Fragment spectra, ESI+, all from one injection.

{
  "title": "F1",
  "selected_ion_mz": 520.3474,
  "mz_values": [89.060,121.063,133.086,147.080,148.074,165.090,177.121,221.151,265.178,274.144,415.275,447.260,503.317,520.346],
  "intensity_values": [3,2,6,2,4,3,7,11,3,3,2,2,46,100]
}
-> Ion formula probably C26H50NO9+. Another ion of the same compound would help confirm this. Eluted at 0.6 min.

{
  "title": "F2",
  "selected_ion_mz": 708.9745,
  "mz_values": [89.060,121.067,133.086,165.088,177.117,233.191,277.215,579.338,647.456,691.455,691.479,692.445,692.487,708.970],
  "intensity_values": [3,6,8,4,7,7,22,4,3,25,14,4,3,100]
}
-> Fragments with one fitting formula: 89.060 C4H9O2+. Formula: undetermined. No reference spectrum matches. Eluted at 3.1 min.

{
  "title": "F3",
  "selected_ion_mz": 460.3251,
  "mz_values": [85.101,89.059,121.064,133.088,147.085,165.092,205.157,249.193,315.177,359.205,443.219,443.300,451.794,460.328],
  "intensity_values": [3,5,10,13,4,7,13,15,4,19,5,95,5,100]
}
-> Precursor loses NH3 to 443.300. Fragments with one fitting formula: 165.092 C10H13O2+, 89.059 C4H9O2+. Formula: undetermined. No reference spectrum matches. Eluted at 0.8 min.

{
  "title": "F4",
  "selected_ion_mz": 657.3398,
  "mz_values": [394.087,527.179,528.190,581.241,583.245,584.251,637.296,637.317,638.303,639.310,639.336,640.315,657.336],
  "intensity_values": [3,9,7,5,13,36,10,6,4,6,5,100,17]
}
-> Precursor loses NH3 to 640.315. Formula candidates: C32H53N2O10S+, score 0.33; C41H45N4O4+, score 0.28. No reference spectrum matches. Eluted at 2.7 min.

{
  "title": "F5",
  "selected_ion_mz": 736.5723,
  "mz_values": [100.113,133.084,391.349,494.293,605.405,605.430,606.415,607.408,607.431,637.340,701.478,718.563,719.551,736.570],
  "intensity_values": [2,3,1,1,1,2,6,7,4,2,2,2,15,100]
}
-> Precursor loses NH3 to 719.551, H2O to 718.563. Fragments with one fitting formula: 100.113 C6H14N+. Formula: undetermined. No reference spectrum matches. Eluted at 3.3 min.

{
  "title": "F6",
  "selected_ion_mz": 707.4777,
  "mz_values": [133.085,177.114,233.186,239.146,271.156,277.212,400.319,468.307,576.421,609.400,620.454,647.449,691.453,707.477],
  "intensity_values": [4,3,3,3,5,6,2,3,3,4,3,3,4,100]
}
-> Formula: undetermined. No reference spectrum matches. Eluted at 2.4 min.

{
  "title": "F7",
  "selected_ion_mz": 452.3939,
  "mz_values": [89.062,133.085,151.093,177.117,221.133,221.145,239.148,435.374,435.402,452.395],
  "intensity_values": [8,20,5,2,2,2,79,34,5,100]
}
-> Ion formula probably C24H54NO6+. This spectrum alone may not be enough to confirm it. (p = 0.60). Eluted at 2.4 min.
Peak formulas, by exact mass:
239.148 C10H23O6+
452.395 C24H54NO6+ (precursor)
Possible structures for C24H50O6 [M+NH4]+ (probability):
CCCCCCCCCCCCCCOCCOCCOCCOCCOCCO 0.29
other 0.71

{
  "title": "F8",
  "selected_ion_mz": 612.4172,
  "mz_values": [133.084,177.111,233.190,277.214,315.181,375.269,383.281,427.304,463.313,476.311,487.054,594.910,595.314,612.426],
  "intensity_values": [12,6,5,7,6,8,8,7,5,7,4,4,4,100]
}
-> Formula: undetermined. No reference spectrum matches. Eluted at 2.5 min.

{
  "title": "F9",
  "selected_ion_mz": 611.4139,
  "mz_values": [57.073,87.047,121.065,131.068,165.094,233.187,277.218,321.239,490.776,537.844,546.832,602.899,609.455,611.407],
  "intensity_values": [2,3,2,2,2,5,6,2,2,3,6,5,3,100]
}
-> Fragments with one fitting formula: 121.065 C8H9O+. Formula: undetermined. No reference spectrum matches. Eluted at 3.3 min.

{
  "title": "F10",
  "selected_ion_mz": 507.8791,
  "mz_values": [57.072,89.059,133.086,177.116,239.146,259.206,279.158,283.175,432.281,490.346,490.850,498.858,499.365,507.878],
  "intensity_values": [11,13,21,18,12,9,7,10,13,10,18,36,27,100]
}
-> Fragments with one fitting formula: 133.086 C6H13O3+, 89.059 C4H9O2+. Often a marker: 133.086 (polyethylene glycol unit), 89.059 (polyethylene glycol unit); isomers are possible. Formula: undetermined. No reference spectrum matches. Eluted at 2.3 min.

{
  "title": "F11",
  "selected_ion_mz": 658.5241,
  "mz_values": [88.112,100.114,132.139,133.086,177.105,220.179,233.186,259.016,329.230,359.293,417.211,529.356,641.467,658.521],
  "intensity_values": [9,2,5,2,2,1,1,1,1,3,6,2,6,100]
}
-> Fragments with one fitting formula: 133.086 C6H13O3+, 132.139 C7H18NO+, 88.112 C5H14N+. Often a marker: 133.086 (polyethylene glycol unit); isomers are possible. Formula: undetermined. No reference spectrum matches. Eluted at 2.3 min.

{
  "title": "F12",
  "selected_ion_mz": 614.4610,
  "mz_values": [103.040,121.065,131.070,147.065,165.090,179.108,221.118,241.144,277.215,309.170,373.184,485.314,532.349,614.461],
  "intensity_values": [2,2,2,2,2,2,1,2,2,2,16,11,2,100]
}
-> Formula candidates: C34H64NO8+, score 0.58. Under C34H64NO8+: fragment formulas: 485.314 C26H45O8+, 373.184 C18H29O8+, 309.170 C17H25O5+, 277.215 C18H29O2+, 241.144 C13H21O4+, 221.118 C13H17O3+, 179.108 C11H15O2+, 165.090 C10H13O2+, 147.065 C6H11O4+, 131.070 C6H11O3+, 121.065 C8H9O+, 103.040 C4H7O3+. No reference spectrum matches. Eluted at 2.1 min.

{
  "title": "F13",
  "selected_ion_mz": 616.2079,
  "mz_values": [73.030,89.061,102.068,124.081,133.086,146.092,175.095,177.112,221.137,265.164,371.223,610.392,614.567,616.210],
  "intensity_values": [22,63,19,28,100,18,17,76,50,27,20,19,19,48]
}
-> Fragments with one fitting formula: 146.092 C5H12N3O2+. Formula: undetermined. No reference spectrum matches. Eluted at 0.3 min.

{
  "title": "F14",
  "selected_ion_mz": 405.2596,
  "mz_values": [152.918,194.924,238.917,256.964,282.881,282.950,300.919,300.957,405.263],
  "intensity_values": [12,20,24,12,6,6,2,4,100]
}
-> Ion formula probably C22H38NaO5+. Another ion of the same compound would help confirm this. Eluted at 0.1 min.

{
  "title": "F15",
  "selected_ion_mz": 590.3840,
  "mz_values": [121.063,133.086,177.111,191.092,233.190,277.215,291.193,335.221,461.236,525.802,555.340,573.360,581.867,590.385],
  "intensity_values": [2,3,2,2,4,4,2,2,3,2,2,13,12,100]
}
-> Precursor loses NH3 to 573.360. Formula: undetermined. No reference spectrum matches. Eluted at 0.8 min.

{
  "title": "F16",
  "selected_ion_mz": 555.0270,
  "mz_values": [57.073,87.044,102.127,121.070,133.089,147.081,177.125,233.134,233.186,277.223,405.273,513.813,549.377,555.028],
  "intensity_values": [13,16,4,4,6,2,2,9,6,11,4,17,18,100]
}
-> Fragments with one fitting formula: 102.127 C6H16N+, 87.044 C4H7O2+. Formula: undetermined. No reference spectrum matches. Eluted at 2.8 min.

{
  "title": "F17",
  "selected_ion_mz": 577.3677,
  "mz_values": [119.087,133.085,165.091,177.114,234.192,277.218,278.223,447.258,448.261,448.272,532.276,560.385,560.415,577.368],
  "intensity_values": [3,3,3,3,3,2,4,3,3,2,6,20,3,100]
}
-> Fragments with one fitting formula: 119.087 C9H11+. Formula: undetermined. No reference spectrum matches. Eluted at 2.6 min.

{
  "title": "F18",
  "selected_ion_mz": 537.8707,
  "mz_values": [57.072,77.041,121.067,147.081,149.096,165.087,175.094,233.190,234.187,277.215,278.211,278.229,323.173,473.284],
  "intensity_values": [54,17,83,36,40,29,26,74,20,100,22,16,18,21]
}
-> Formula: undetermined. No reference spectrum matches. Eluted at 3.5 min.

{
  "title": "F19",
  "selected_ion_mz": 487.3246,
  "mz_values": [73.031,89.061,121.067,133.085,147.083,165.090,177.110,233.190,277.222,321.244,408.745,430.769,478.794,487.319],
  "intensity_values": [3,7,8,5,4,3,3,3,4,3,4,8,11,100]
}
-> Formula: undetermined. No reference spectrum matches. Eluted at 0.8 min.

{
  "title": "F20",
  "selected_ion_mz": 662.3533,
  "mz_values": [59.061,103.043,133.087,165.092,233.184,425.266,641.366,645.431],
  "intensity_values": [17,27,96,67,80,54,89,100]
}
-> Fragments with one fitting formula: 165.092 C10H13O2+, 59.061 C2H7N2+. Formula: undetermined. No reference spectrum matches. Eluted at 1.0 min.

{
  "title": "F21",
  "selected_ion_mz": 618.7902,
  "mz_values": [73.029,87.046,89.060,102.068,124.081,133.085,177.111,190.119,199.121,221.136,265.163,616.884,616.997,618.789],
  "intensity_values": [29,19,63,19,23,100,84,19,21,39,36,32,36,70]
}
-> Fragments with one fitting formula: 89.060 C4H9O2+, 73.029 C3H5O2+. Often a marker: 89.060 (polyethylene glycol unit); isomers are possible. Formula: undetermined. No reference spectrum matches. Eluted at 0.3 min.

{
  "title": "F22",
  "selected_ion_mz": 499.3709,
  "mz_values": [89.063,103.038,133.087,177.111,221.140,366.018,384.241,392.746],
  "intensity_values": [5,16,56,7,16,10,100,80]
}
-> Fragments with one fitting formula: 133.087 C6H13O3+, 103.038 C4H7O3+. Often a marker: 133.087 (polyethylene glycol unit); isomers are possible. Formula: undetermined. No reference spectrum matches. Eluted at 2.0 min.

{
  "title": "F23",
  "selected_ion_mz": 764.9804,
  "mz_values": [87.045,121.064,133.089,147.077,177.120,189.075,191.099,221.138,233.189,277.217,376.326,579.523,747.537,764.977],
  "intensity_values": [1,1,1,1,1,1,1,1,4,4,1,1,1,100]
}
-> Fragments with one fitting formula: 87.045 C4H7O2+. Formula: undetermined. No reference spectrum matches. Eluted at 2.9 min.

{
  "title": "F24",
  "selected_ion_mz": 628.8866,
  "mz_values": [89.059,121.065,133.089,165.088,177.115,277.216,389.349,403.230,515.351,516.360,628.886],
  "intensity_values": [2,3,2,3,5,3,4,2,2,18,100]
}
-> Fragments with one fitting formula: 121.065 C8H9O+, 89.059 C4H9O2+. Formula: undetermined. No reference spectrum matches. Eluted at 3.5 min.

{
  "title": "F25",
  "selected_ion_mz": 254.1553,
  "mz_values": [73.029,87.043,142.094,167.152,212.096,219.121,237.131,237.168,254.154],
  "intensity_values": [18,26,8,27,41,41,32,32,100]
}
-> Precursor loses NH3 to 237.131. Formula: undetermined. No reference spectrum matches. Eluted at 0.1 min.

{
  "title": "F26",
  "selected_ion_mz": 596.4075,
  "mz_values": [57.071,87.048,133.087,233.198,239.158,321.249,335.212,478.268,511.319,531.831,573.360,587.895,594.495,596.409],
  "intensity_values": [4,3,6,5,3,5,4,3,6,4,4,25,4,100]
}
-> Fragments with one fitting formula: 57.071 C4H9+. Formula: undetermined. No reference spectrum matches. Eluted at 2.9 min.

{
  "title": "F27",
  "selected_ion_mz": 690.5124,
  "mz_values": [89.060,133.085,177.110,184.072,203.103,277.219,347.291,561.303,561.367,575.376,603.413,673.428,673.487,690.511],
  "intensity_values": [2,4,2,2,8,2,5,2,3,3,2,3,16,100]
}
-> Precursor loses NH3 to 673.487. Fragments with one fitting formula: 89.060 C4H9O2+. Formula: undetermined. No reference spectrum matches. Eluted at 2.5 min.

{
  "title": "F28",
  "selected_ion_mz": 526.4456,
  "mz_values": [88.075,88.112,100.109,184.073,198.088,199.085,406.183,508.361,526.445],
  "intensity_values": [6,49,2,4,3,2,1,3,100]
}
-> Formula candidates: C31H60NO5+, score 0.64. Under C31H60NO5+: peaks explained: 88.112 C5H14N+, 88.075 C4H10NO+. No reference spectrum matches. Eluted at 2.4 min.

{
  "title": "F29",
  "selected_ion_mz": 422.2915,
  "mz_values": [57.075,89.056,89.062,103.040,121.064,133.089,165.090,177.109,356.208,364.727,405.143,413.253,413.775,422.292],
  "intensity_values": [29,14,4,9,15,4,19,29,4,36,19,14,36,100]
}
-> Fragments with one fitting formula: 103.040 C4H7O3+. Formula: undetermined. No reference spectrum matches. Eluted at 0.7 min.

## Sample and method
Species: Rattus norvegicus
Strain: low capacity runner (LCR)
Treatment: rest (no exercise)
Material: isolated skeletal muscle mitochondria (gastrocnemius)
Method: positive mode
Study: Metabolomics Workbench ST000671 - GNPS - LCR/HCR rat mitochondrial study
